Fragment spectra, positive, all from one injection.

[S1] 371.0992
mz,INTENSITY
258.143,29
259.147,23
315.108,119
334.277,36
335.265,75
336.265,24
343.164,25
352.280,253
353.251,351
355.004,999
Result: Reads as siloxane background ion. This scan alone may not settle the call. Estimated probability 0.93. RT 927 s.

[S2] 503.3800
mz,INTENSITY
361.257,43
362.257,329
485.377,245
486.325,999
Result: Tentative composition C30H51N2O4+. This scan alone may not settle the call. Much of the strong signal is not assigned to this ion. RT 931 s.

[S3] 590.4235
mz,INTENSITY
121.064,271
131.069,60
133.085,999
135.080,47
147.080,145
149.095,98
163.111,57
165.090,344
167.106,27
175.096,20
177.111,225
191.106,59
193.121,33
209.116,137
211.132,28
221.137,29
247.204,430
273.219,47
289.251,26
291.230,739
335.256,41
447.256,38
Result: Tentatively CCCCCCCCCc1ccc(OCCOCCOCCOCCOCCOCCOCCOCCO)cc1 or a related isomer (C31H56O9, [M+NH4]+). Estimated probability 0.52. RT 934 s.
Candidates for C31H56O9 [M+NH4]+, with the chance of each: CCCCCCCCCc1ccc(OCCOCCOCCOCCOCCOCCOCCOCCO)cc1: 0.26 | CCCCCCC(C)(C)c1ccc(OCCOCCOCCOCCOCCOCCOCCOCCO)cc1: 0.06 | CCC(C)CCC(CC)c1ccc(OCCOCCOCCOCCOCCOCCOCCOCCO)cc1: 0.04 | CCCCC(CCCC)c1ccc(OCCOCCOCCOCCOCCOCCOCCOCCO)cc1: 0.04 | CCCCCC(C)(CC)c1ccc(OCCOCCOCCOCCOCCOCCOCCOCCO)cc1: 0.03 | something else: 0.57
Assigned peaks: 291.230: C19H31O2+ | 273.219: C19H29O+ | 247.204: C17H27O+ | 209.116: C12H17O3+ | 191.106: C12H15O2+ | 165.090: C10H13O2+ | 163.111: C11H15O+ | 149.095: C10H13O+ | 147.080: C10H11O+ | 135.080: C9H11O+ | 131.069: C6H11O3+ | 121.064: C8H9O+

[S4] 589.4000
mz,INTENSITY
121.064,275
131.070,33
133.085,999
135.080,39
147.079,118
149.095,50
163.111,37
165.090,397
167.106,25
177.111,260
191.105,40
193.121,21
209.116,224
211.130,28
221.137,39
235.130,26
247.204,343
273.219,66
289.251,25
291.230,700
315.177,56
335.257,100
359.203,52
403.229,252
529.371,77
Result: C30H57N2O9+; most likely C30H53NO9 as [M+NH4]+. No structure assigned. Estimated probability 0.80. RT 935 s.
Candidates for C30H53NO9 [M+NH4]+, with the chance of each: CCCCCCCCCc1ccc(OCCOCCOCCOCCOCCOCCOCCOC(N)=O)cc1 (in silico): 0.11 | something else: 0.89
Assigned peaks: 529.371: C29H53O8+ | 403.229: C20H35O8+ | 335.257: C21H35O3+ | 315.177: C16H27O6+ | 291.230: C19H31O2+ | 273.219: C19H29O+ | 247.204: C17H27O+ | 209.116: C12H17O3+ | 177.111: C8H17O4+ | 165.090: C10H13O2+ | 149.095: C10H13O+ | 147.079: C10H11O+ | 133.085: C6H13O3+ | 121.064: C8H9O+

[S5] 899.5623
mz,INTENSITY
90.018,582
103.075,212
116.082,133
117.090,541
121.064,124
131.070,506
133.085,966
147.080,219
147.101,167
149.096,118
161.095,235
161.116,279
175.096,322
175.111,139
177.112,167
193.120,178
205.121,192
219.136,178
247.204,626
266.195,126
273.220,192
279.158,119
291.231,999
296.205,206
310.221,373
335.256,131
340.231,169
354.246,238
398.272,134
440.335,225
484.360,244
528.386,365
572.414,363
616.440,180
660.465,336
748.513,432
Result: Fragments with one fitting formula: 161.116 C8H17O3+, 149.096 C10H13O+, 147.101 C7H15O3+, 133.085 C6H13O3+, 131.070 C6H11O3+, 121.064 C8H9O+, 117.090 C6H13O2+, 103.075 C5H11O2+. Commonly read as 133.085 (polyethylene glycol unit), though other structures fit. RT 936 s.

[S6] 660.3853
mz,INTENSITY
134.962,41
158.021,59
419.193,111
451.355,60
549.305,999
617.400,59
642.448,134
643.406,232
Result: The ion is C40H54NO7+. Class: Benzene and substituted derivatives. This scan alone may not settle the call. Estimated probability 0.97. RT 942 s.
Assigned peaks: 549.305: C33H43NO6+• | 451.355: C31H47O2+ | 419.193: C22H29NO7+•

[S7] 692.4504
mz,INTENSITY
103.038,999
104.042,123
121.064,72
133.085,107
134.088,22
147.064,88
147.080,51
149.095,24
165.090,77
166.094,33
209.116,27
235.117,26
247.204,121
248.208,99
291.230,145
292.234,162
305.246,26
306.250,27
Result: Fragments with one fitting formula: 133.085 C6H13O3+, 121.064 C8H9O+, 103.038 C4H7O3+. RT 943 s.

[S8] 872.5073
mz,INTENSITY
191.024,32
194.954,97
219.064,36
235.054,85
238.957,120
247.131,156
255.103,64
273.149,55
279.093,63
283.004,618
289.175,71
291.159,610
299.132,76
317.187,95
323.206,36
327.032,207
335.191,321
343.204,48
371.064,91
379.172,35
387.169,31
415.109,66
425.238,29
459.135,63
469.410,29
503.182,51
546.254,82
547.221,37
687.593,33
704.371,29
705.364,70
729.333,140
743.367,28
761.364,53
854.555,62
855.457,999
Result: Tentative composition C48H74NO13+. This scan alone may not settle the call. RT 944 s.

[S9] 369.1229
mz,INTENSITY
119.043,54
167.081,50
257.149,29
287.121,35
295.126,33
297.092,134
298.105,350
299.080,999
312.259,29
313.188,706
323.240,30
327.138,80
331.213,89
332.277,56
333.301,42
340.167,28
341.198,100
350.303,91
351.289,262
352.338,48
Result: The ion is C21H22O4P+. This scan alone may not settle the call. RT 945 s.

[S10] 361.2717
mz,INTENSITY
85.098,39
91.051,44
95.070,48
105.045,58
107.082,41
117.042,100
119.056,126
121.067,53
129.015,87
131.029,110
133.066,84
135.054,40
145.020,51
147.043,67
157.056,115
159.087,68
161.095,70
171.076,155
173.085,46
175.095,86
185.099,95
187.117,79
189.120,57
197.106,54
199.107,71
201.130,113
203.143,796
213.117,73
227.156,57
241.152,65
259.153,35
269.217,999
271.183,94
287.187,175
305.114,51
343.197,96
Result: Tentative composition C23H37O3+. Much of the strong signal is not assigned to this ion. RT 946 s.

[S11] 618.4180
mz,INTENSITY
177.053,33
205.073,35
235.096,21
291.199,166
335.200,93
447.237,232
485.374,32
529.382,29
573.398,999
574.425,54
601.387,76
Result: Tentatively CCCCCCCCCc1ccc(OCCOCCOCCOCCOCCOCCOCCOCCC(=O)O)cc1 (C32H56O10, [M+NH4]+). This scan alone may not settle the call. Estimated probability 0.56. RT 948 s.
Candidates for C32H56O10 [M+NH4]+, with the chance of each: CCCCCCCCCc1ccc(OCCOCCOCCOCCOCCOCCOCCOCCC(=O)O)cc1: 0.56 | something else: 0.44
Assigned peaks: 573.398: C31H57O9+

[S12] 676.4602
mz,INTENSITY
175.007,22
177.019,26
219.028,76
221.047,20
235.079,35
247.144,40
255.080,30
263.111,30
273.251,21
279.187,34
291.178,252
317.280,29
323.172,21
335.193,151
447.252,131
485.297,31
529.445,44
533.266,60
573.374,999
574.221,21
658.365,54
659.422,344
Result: Tentatively CCCCCCCCCc1ccc(OCCOCCOCCOCCOCCOCCOCCOCCOCCOCC=O)cc1 or a related isomer (C35H62O11, [M+NH4]+). This scan alone may not settle the call. Estimated probability 0.51. RT 951 s.
Candidates for C35H62O11 [M+NH4]+, with the chance of each: CCCCCCCCCc1ccc(OCCOCCOCCOCCOCCOCCOCCOCCOCCC(=O)OC)cc1: 0.27 | CCCCCCCCCc1ccc(OCCOCCOCCOCCOCCOCCOCCOCCOCCOC(C)=O)cc1: 0.13 | CCCCCCCCCc1ccc(OCCOCCOCCOCCOCCOCCOCCOCCOCCOCC=O)cc1: 0.04 | something else: 0.56
Assigned peaks: 573.374: C34H53O7+ | 291.178: C14H27O6+ | 219.028: C11H7O5+

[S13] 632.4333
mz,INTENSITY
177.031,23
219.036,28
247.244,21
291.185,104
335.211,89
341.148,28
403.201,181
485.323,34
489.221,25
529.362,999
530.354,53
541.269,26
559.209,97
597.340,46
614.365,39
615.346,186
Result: Tentative composition C33H62NO10+. This scan alone may not settle the call. RT 960 s.

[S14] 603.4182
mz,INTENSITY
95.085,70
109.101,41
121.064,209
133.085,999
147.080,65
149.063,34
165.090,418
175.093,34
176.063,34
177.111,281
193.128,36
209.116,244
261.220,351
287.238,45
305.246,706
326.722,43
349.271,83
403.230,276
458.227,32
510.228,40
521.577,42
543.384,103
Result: Candidate ion formulas, none certain: C31H59N2O9+ (score 0.41, explains 78%). Fragments with one fitting formula: 133.085 C6H13O3+, 121.064 C8H9O+, 95.085 C7H11+. Commonly read as 133.085 (polyethylene glycol unit), though other structures fit. RT 963 s.

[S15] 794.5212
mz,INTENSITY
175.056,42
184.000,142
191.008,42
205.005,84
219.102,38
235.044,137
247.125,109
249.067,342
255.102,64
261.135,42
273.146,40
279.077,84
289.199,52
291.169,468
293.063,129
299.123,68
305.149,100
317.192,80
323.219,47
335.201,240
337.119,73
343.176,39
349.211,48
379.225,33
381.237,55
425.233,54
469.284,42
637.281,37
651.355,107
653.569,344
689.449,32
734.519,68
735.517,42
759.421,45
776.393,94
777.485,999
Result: The ion is C40H76NO14+. This scan alone may not settle the call. RT 964 s.

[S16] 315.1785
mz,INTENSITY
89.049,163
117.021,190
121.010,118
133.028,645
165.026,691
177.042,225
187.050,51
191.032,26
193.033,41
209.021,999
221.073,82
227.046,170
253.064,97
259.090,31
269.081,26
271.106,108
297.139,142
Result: The ion is C16H27O6+. This scan alone may not settle the call. Much of the strong signal is not assigned to this ion. RT 970 s.

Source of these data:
Source: Homo sapiens
Instrument: LTQ Orbitrap Velos
Preparation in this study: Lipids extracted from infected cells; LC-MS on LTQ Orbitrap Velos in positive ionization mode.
Material: cells
Strain: 2B4
Dose: MOI 5
Treatment: icSARS-CoV infection
Method: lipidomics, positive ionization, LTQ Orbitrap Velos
Time: 72 h post-infection
Study: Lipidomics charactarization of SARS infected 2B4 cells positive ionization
